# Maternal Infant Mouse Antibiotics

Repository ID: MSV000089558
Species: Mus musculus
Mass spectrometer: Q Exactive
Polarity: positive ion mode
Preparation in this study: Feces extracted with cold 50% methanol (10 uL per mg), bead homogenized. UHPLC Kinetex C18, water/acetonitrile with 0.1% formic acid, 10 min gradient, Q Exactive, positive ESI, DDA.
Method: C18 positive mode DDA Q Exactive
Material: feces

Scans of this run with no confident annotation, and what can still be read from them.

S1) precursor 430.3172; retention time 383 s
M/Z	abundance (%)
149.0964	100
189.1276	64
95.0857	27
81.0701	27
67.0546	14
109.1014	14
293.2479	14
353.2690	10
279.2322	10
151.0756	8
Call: Tentative composition C23H44NO6+. A better scan would help confirm this. Confidence 0.81.
Assigned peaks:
67.0546: C5H7+
81.0701: C6H9+
95.0857: C7H11+
109.1014: C8H13+
149.0964: C10H13O+
151.0756: C9H11O2+
189.1276: C13H17O+
279.2322: C18H31O2+ loss of C5H13NO4
293.2479: C19H33O2+ loss of C4H11NO4
353.2690: C21H37O4+ loss of C2H7NO2

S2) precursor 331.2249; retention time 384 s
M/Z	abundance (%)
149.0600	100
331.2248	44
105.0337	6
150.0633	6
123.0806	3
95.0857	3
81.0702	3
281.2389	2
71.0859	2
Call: Tentative composition C19H32NaO3+. Another ion of the same compound would help confirm this. Confidence 0.77.
Assigned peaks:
105.0337: C7H5O+
149.0600: C9H9O2+ loss of C10H23NaO
331.2248: C19H32NaO3+ precursor

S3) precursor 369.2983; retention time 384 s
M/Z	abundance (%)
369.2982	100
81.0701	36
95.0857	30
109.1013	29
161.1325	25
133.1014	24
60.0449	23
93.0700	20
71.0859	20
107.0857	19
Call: Tentative composition C20H42NaO4+. Another ion of the same compound would help confirm this. Confidence 0.64.
Assigned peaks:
71.0859: C5H11+
81.0701: C6H9+
93.0700: C7H9+
95.0857: C7H11+
107.0857: C8H11+
109.1013: C8H13+
161.1325: C12H17+
369.2982: C20H42NaO4+ precursor

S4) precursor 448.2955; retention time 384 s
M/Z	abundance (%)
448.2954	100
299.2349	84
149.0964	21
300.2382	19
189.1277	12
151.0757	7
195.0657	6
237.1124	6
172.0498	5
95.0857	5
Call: Small ions: 151.0757 C9H11O2+, 149.0964 C10H13O+, 95.0857 C7H11+.

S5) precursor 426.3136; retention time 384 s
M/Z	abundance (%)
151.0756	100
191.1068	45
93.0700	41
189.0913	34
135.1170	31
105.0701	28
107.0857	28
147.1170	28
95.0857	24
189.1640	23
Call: Small ions: 151.0756 C9H11O2+, 147.1170 C11H15+, 107.0857 C8H11+, 105.0701 C8H9+, 95.0857 C7H11+, 93.0700 C7H9+. Ranked ion formulas (unconfirmed): C24H45NO3P+ (100% of fragment height).

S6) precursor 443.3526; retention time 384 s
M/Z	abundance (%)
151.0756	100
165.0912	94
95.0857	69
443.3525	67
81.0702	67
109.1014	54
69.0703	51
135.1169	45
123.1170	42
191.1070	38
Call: Small ions: 151.0756 C9H11O2+, 123.1170 C9H15+, 109.1014 C8H13+, 95.0857 C7H11+, 81.0702 C6H9+, 69.0703 C5H9+.

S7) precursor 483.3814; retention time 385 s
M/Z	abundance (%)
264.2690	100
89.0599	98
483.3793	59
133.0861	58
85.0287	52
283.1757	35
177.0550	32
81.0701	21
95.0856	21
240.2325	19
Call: Tentative composition C30H52NaO3+. The call may need more than this one scan. Confidence 0.65.
Assigned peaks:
81.0701: C6H9+
85.0287: C4H5O2+
95.0856: C7H11+
483.3793: C30H52NaO3+ precursor

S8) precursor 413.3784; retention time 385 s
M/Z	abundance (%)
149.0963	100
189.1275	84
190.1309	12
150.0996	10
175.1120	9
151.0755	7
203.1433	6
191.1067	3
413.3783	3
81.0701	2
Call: Tentatively alpha-Tocopherol, Cc1c(C)c2c(c(C)c1O)CCC(C)(CCCC(C)CCCC(C)CCCC(C)C)O2 or a related isomer (C29H50O2, [M+H-H2O]+). Class: Prenol lipids. Confidence 0.61.
Assigned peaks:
149.0963: C10H13O+
175.1120: C12H15O+
189.1275: C13H17O+
203.1433: C14H19O+
413.3783: C29H49O+ precursor
Candidates, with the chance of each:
alpha-Tocopherol, Cc1c(C)c2c(c(C)c1O)CCC(C)(CCCC(C)CCCC(C)CCCC(C)C)O2 as [M+H-H2O]+, p=61%
2,5,7,8-tetramethyl-2-(4,8,12-trimethyltridecyl)chromene, Cc1cc(C)c2c(c1C)OC(C)(CCCC(C)CCCC(C)CCCC(C)C)C=C2 as [M+H]+ (in silico), p=4%
2-hexadecyl-2,5,7,8-tetramethyl-3,4-dihydrochromen-6-ol, CCCCCCCCCCCCCCCCC1(C)CCc2c(C)c(O)c(C)c(C)c2O1 as [M+H-H2O]+, p=3%
Cc1cc(C)c2c(c1C)OC(C)(CCCC(C)CCCC(C)CCCC(C)C)C(O)C2 as [M+H-H2O]+, p=3%
Cc1c(C)c2c(c(C)c1O)CC(C)(CCCC(C)CCCC(C)CCCC(C)C)OC2 as [M+H-H2O]+, p=3%
something else, p=26%

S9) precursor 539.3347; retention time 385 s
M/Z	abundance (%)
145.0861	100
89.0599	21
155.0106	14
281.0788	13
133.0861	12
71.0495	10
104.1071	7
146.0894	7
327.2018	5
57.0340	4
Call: Tentative composition C26H52O9P+.
Assigned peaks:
57.0340: C3H5O+
71.0495: C4H7O+
89.0599: C4H9O2+
145.0861: C7H13O3+
155.0106: C3H8O5P+
281.0788: C10H18O7P+

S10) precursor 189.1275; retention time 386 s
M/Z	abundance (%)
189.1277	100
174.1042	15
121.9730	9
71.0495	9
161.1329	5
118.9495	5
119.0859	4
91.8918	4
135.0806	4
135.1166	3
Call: Tentative composition C13H17O+. Confidence 0.87.
Assigned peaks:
71.0495: C4H7O+ loss of C9H10
119.0859: C9H11+ loss of C4H6O
135.0806: C9H11O+ loss of C4H6
161.1329: C12H17+ loss of CO
174.1042: C12H14O+•
189.1277: C13H17O+ precursor
Candidates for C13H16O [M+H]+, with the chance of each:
3-but-2-ynyl-4-ethyl-2,5-dimethylcyclopenta-2,4-dien-1-one, CC#CCC1=C(C)C(=O)C(C)=C1CC, p=15%
2,5,7,8-tetramethyl-2H-chromene, Cc1cc(C)c2c(c1C)OC(C)C=C2, p=12%
5-ethenyl-4a-methyl-4,7-dihydro-3H-naphthalen-2-ol, C=CC1=CCC=C2C=C(O)CCC12C, p=6%
1-(3-ethylcyclohepta-1,2,4,6-tetraen-1-yl)butan-1-one, CCCC(=O)C1=C=C(CC)C=CC=C1, p=3%
something else, p=64%

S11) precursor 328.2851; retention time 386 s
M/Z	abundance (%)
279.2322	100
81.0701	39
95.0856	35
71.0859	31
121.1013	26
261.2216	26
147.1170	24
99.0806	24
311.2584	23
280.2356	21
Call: Ion C19H38NO3+, likely [M+NH4]+ of C19H34O3; structure open. Confidence 0.90.
Assigned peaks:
71.0859: C5H11+
81.0701: C6H9+
95.0856: C7H11+
99.0806: C6H11O+
147.1170: C11H15+ loss of C8H23NO3
261.2216: C18H29O+ loss of CH9NO2
279.2322: C18H31O2+ loss of CH7NO
311.2584: C19H35O3+ loss of NH3

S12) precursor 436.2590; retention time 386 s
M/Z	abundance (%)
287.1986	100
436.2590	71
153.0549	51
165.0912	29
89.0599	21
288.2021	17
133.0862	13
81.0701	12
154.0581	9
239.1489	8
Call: Small ions: 165.0912 C10H13O2+, 153.0549 C8H9O3+, 89.0599 C4H9O2+, 81.0701 C6H9+.

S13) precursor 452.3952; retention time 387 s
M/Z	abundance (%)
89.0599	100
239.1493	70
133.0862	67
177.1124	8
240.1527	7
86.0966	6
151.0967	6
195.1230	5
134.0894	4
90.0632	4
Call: [M+NH4]+ of C24H50O6; probably CCCCCCCCCCCCCCOCCOCCOCCOCCOCCO or a near isomer. Class: Organooxygen compounds. Confidence 0.74.
Assigned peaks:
151.0967: C6H15O4+
195.1230: C8H19O5+
239.1493: C10H23O6+
Candidates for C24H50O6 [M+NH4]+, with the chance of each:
CCCCCCCCCCCCCCOCCOCCOCCOCCOCCO, p=74%
something else, p=26%

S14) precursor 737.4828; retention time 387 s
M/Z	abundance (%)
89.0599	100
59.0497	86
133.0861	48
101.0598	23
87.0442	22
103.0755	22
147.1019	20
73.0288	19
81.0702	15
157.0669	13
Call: Ion C40H66N4NaO7+, likely [M+Na]+ of C40H66N4O7; structure open. Another ion of the same compound would help confirm this. Confidence 0.84.
Assigned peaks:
59.0497: C3H7O+
73.0288: C3H5O2+
81.0702: C6H9+
87.0442: C4H7O2+
101.0598: C5H9O2+
103.0755: C5H11O2+
147.1019: C7H15O3+

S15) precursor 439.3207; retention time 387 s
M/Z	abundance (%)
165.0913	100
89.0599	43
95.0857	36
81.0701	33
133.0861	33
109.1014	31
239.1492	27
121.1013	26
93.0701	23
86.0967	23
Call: Small ions: 165.0913 C10H13O2+, 109.1014 C8H13+, 95.0857 C7H11+, 93.0701 C7H9+, 89.0599 C4H9O2+, 86.0967 C5H12N+, 81.0701 C6H9+.

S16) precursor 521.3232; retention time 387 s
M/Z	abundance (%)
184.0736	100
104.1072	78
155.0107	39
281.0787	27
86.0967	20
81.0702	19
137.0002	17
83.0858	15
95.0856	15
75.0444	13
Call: Small ions: 104.1072 C5H14NO+, 95.0856 C7H11+, 86.0967 C5H12N+, 83.0858 C6H11+, 81.0702 C6H9+, 75.0444 C3H7O2+.

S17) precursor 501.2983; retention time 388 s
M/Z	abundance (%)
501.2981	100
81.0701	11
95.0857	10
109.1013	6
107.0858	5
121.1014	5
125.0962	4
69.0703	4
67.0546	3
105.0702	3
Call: Ion C31H42NaO4+, likely [M+Na]+ of C31H42O4; structure open. Another ion of the same compound would help confirm this. Confidence 0.82.
Assigned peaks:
67.0546: C5H7+
69.0703: C5H9+
81.0701: C6H9+
95.0857: C7H11+
105.0702: C8H9+
107.0858: C8H11+
109.1013: C8H13+
125.0962: C8H13O+
501.2981: C31H42NaO4+ precursor

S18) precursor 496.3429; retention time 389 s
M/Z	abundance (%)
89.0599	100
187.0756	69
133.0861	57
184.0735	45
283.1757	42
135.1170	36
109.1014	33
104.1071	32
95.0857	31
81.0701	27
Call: Small ions: 109.1014 C8H13+, 104.1071 C5H14NO+, 95.0857 C7H11+, 89.0599 C4H9O2+, 81.0701 C6H9+.

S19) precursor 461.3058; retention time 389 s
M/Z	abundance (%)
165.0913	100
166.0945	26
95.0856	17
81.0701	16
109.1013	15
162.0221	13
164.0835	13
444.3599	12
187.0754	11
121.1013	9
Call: Ion C31H41O3+, likely [M+H]+ of C31H40O3; structure open. A better scan would help confirm this. Confidence 0.71.
Assigned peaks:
81.0701: C6H9+
95.0856: C7H11+
109.1013: C8H13+
164.0835: C10H12O2+•
165.0913: C10H13O2+
187.0754: C12H11O2+
Candidates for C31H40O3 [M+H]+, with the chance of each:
CC(=CCCC(C)=CCC1=C(C)C(=O)c2ccccc2C1=O)CCC=C(C)CCC1OC1(C)C, p=13%
omega-hydroxymenaquinone-4, CC(=CCCC(C)=CCCC(C)=CCCC(C)=CCC1=C(C)C(=O)c2ccccc2C1=O)CO, p=7%
something else, p=80%

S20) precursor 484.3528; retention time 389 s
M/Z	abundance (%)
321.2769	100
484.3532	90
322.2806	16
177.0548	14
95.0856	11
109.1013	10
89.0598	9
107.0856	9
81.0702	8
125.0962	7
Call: Small ions: 125.0962 C8H13O+, 109.1013 C8H13+, 107.0856 C8H11+, 95.0856 C7H11+, 89.0598 C4H9O2+, 81.0702 C6H9+.

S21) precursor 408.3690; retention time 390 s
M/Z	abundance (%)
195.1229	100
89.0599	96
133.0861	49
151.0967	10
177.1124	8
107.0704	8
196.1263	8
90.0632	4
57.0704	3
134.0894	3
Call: Tentatively 2-[2-[2-(2-tetradecoxyethoxy)ethoxy]ethoxy]ethanol, CCCCCCCCCCCCCCOCCOCCOCCOCCO or a related isomer (C22H46O5, [M+NH4]+). Class: Organooxygen compounds. Confidence 0.64.
Assigned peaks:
107.0704: C4H11O3+
151.0967: C6H15O4+
195.1229: C8H19O5+
Candidates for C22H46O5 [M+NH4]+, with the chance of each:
2-[2-[2-(2-tetradecoxyethoxy)ethoxy]ethoxy]ethanol, CCCCCCCCCCCCCCOCCOCCOCCOCCO, p=64%
something else, p=36%

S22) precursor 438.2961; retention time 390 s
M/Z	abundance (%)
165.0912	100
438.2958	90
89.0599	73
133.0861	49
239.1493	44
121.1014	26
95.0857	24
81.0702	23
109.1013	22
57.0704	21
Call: Small ions: 109.1013 C8H13+, 95.0857 C7H11+, 89.0599 C4H9O2+, 81.0702 C6H9+, 57.0704 C4H9+. Ranked ion formulas (unconfirmed): C23H40N3O5+ (93% of fragment height).

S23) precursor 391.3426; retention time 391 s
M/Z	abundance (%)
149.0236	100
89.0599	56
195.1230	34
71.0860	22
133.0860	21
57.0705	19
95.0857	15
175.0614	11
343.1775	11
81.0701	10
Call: Ion formula C22H47O5+; adduct and structure open. Class: Organooxygen compounds. Confidence 0.98.
Assigned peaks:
57.0705: C4H9+
71.0860: C5H11+
81.0701: C6H9+
95.0857: C7H11+
195.1230: C8H19O5+ loss of C14H28

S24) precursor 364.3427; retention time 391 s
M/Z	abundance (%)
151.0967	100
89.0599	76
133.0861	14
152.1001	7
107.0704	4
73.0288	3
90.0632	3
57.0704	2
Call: Tentatively 2-[2-(2-tetradecoxyethoxy)ethoxy]ethanol, CCCCCCCCCCCCCCOCCOCCOCCO or a related isomer (C20H42O4, [M+NH4]+). Class: Organooxygen compounds. Confidence 0.59.
Assigned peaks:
151.0967: C6H15O4+
Candidates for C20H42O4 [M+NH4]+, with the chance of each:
2-[2-(2-tetradecoxyethoxy)ethoxy]ethanol, CCCCCCCCCCCCCCOCCOCCOCCO, p=59%
something else, p=41%

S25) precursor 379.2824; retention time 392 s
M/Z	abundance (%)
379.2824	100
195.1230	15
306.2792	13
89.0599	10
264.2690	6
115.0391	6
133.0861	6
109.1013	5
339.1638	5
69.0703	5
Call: Ion C21H40NaO4+, likely [M+Na]+ of C21H40O4; structure open. A better scan would help confirm this. Confidence 0.93.
Assigned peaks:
69.0703: C5H9+
109.1013: C8H13+
115.0391: C5H7O3+
379.2824: C21H40NaO4+ precursor

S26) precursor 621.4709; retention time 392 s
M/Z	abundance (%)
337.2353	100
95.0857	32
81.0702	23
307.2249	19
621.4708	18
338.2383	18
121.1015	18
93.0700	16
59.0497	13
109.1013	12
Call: Tentative composition C35H66NaO7+.
Assigned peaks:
59.0497: C3H7O+
81.0702: C6H9+
93.0700: C7H9+
95.0857: C7H11+
109.1013: C8H13+
307.2249: C17H32NaO3+
337.2353: C18H34NaO4+
621.4708: C35H66NaO7+ precursor

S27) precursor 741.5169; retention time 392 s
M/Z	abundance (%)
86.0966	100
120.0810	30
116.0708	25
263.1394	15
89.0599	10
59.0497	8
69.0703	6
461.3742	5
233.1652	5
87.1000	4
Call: Ion C42H69N4O7+, likely [M+H]+ of C42H68N4O7; structure open. Confidence 0.77.
Assigned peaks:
59.0497: C3H7O+
69.0703: C5H9+
86.0966: C5H12N+
116.0708: C5H10NO2+
120.0810: C8H10N+
233.1652: C14H21N2O+
263.1394: C14H19N2O3+
461.3742: C28H49N2O3+

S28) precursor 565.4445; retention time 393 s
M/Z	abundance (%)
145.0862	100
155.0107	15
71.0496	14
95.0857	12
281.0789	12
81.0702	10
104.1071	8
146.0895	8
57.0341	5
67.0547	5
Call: Small ions: 145.0862 C7H13O3+, 104.1071 C5H14NO+, 95.0857 C7H11+, 81.0702 C6H9+, 71.0496 C4H7O+, 57.0341 C3H5O+. Ranked ion formulas (unconfirmed): C32H62NaO6+ (90% of fragment height).

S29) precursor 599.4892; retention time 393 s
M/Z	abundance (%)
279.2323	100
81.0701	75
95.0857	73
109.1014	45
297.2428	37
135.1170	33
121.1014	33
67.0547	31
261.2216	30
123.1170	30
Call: Tentative composition C35H67O7+.
Assigned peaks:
67.0547: C5H7+
81.0701: C6H9+
95.0857: C7H11+
109.1014: C8H13+
123.1170: C9H15+
261.2216: C18H29O+
279.2323: C18H31O2+
297.2428: C18H33O3+

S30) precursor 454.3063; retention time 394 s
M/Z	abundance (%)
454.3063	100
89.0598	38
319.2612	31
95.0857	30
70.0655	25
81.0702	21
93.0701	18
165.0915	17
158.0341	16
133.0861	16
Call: Small ions: 165.0915 C10H13O2+, 95.0857 C7H11+, 93.0701 C7H9+, 89.0598 C4H9O2+, 81.0702 C6H9+, 70.0655 C4H8N+.

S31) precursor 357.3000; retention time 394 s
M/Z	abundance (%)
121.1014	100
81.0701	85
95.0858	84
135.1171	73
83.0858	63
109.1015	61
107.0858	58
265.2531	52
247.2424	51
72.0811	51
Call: A weak lead: MG 18:1, C21H40O4, [M+H]+. Confidence 0.50.
Assigned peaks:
81.0701: C6H9+
83.0858: C6H11+
95.0858: C7H11+
107.0858: C8H11+
109.1015: C8H13+
247.2424: C18H31+ loss of C3H10O4
265.2531: C18H33O+ loss of C3H8O3

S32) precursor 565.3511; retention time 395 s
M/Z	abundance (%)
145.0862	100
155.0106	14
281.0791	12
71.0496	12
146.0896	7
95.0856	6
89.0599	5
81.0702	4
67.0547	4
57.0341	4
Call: Tentative composition C28H54O9P+.
Assigned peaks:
71.0496: C4H7O+
89.0599: C4H9O2+
95.0856: C7H11+
145.0862: C7H13O3+
155.0106: C3H8O5P+
281.0791: C10H18O7P+

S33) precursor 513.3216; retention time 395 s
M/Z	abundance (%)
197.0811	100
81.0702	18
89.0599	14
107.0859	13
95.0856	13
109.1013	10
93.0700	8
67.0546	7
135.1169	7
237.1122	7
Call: Tentative composition C31H45O6+. Confidence 0.78.
Assigned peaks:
67.0546: C5H7+
81.0702: C6H9+
93.0700: C7H9+
95.0856: C7H11+
107.0859: C8H11+
109.1013: C8H13+
197.0811: C10H13O4+
237.1122: C13H17O4+

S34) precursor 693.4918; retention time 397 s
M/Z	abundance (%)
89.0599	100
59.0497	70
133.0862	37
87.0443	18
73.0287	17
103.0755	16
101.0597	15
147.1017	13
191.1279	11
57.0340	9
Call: Small ions: 147.1017 C7H15O3+, 103.0755 C5H11O2+, 101.0597 C5H9O2+, 89.0599 C4H9O2+, 87.0443 C4H7O2+, 73.0287 C3H5O2+, 59.0497 C3H7O+, 57.0340 C3H5O+. Ranked ion formulas (unconfirmed): C38H70NaO9+ (88% of fragment height).
